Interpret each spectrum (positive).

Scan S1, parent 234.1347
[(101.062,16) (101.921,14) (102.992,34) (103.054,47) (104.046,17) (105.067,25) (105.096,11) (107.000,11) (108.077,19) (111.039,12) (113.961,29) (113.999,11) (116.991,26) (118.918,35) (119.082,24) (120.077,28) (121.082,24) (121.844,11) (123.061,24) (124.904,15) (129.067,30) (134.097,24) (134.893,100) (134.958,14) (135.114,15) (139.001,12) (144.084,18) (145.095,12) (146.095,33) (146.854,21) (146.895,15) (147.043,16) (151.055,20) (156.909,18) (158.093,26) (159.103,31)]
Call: Mass differences fit C2H5NO2 to 159.103. No confident formula. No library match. Retention time: 489 s.

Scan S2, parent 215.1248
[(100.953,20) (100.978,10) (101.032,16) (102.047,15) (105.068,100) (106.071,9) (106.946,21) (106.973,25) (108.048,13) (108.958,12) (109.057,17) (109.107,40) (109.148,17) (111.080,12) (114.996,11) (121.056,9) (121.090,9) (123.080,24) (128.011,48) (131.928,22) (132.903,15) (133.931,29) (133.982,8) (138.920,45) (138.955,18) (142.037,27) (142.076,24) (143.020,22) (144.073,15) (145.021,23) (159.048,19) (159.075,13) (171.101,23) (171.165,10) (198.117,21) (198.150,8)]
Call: Fragments with one fitting formula: 171.101 C9H15O3+. No confident formula. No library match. Retention time: 491 s.

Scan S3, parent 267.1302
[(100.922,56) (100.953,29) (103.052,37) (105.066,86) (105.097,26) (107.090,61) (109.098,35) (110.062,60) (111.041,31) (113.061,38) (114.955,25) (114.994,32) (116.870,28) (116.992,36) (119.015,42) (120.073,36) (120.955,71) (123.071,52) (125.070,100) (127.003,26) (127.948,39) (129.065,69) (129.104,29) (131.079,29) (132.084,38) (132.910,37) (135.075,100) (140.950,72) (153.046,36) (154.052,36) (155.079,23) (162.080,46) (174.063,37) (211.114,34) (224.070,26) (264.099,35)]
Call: Fragments with one fitting formula: 105.066 C3H9N2O2+. No confident formula. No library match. Retention time: 487 s.

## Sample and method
Listed for the study as a whole: rat, mouse
MS platform: 6530 QTOF/MS
Preparation in this study: Plasma samples from orally dosed animals analysed by LC-MS/MS on an Agilent 6530 QTOF.
Time: 4 h
Material: plasma
Study: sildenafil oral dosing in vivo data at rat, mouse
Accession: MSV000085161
